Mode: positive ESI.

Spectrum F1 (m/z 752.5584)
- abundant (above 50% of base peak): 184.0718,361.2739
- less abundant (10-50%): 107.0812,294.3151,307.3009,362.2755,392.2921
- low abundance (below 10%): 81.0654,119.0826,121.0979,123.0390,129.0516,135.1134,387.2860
Composition C43H79NO7P+; not identified further. Retention 702 s.

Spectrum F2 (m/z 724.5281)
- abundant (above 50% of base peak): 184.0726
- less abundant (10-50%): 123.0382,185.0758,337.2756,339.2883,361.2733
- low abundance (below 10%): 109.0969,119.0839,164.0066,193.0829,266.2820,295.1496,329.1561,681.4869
Ion formula probably C41H75NO7P+. Likely class: Glycerophospholipids. Retention 703 s.
Assigned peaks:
- 184.0726 C5H15NO4P+
- 295.1496 C23H19+
- 339.2883 C21H39O3+
- 361.2733 C23H37O3+
- 681.4869 C39H70O7P+

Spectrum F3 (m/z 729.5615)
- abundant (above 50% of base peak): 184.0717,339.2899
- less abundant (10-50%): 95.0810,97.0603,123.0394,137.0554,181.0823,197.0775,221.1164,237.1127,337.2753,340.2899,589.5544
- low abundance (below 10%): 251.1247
Ion formula probably C41H79NO7P+. The selected precursor is its M+1 isotope peak. Retention 705 s.

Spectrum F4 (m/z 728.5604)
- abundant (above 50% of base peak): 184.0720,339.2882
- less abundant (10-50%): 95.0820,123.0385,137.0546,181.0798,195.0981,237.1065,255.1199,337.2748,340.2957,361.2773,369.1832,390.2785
Composition C41H79NO7P+; not identified further. This scan alone may not settle the call. Retention 709 s.

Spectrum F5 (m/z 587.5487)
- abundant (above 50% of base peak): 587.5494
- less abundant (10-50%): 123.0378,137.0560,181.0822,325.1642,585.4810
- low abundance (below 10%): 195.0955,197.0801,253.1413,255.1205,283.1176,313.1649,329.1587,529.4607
Ion formula probably C36H72N2NaO2+. This ion alone may not settle the call. Retention 720 s.

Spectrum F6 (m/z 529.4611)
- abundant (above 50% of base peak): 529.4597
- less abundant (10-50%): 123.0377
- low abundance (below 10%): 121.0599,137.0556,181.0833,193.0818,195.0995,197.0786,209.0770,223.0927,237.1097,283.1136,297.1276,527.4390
Ion formula probably C33H62NaO3+. This ion alone may not settle the call. Retention 721 s.

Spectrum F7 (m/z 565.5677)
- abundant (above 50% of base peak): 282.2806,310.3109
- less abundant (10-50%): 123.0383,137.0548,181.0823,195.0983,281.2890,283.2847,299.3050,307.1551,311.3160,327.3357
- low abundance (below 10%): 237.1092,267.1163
Ion C36H73N2O2+, likely [M+H]+ of C36H72N2O2; structure open. Retention 721 s.

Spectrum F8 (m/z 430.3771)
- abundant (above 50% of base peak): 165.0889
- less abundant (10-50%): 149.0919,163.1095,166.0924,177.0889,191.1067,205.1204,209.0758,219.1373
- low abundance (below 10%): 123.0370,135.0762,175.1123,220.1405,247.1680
Ion formula probably C29H49O2+. The selected precursor is its M+1 isotope peak. Retention 733 s.

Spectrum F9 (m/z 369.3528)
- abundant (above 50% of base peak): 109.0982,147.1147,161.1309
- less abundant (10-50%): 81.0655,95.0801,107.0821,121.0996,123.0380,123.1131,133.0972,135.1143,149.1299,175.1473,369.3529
Composition C27H45+; not identified further. Much of the strong signal is not assigned to this ion. Retention 752 s.

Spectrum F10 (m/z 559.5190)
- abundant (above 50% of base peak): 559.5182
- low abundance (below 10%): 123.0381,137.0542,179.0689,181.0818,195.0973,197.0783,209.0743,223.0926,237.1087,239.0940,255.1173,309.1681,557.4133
Composition C34H68N2NaO2+; not identified further. This ion alone may not settle the call. Retention 813 s.

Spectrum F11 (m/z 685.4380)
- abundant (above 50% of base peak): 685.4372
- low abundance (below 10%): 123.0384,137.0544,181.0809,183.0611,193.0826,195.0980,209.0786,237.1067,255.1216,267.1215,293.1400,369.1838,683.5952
Composition C42H63NaO4P+; not identified further. This ion alone may not settle the call. Retention 822 s.

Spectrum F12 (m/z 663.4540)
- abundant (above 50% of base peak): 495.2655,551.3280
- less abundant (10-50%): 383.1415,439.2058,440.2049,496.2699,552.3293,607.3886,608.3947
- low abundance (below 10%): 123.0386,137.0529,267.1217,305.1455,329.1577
Tentatively Tris(2,4-di-tert-butylphenyl)phosphate, CC(C)(C)c1ccc(OP(=O)(Oc2ccc(C(C)(C)C)cc2C(C)(C)C)Oc2ccc(C(C)(C)C)cc2C(C)(C)C)c(C(C)(C)C)c1 (C42H63O4P, [M+H]+). Likely class: Organic phosphoric acids and derivatives. Retention 825 s.
Assigned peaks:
- 383.1415 C22H24O4P+
- 495.2655 C30H40O4P+
- 551.3280 C34H48O4P+
Structure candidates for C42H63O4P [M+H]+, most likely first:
- Tris(2,4-di-tert-butylphenyl)phosphate, CC(C)(C)c1ccc(OP(=O)(Oc2ccc(C(C)(C)C)cc2C(C)(C)C)Oc2ccc(C(C)(C)C)cc2C(C)(C)C)c(C(C)(C)C)c1 0.50
- other 0.50

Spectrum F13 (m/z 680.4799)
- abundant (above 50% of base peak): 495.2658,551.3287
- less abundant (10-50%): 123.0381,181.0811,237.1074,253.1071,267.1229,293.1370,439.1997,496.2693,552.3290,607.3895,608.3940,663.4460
Tentatively Tris(2,4-di-tert-butylphenyl)phosphate, CC(C)(C)c1ccc(OP(=O)(Oc2ccc(C(C)(C)C)cc2C(C)(C)C)Oc2ccc(C(C)(C)C)cc2C(C)(C)C)c(C(C)(C)C)c1 (C42H63O4P, [M+NH4]+). Likely class: Organic phosphoric acids and derivatives. This scan alone may not settle the call. Retention 825 s.
Assigned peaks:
- 495.2658 C30H40O4P+
- 551.3287 C34H48O4P+
- 607.3895 C38H56O4P+
Structure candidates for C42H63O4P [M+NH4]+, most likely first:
- Tris(2,4-di-tert-butylphenyl)phosphate, CC(C)(C)c1ccc(OP(=O)(Oc2ccc(C(C)(C)C)cc2C(C)(C)C)Oc2ccc(C(C)(C)C)cc2C(C)(C)C)c(C(C)(C)C)c1 0.69
- other 0.31

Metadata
Sample origin: Homo sapiens
Instrument: maXis
Method: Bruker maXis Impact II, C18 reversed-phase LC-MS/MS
Material: sputum
Extract: ethyl acetate and methanol
Clinical group: cystic fibrosis
Data set: Longitudinal CF Sputum Samples
Repository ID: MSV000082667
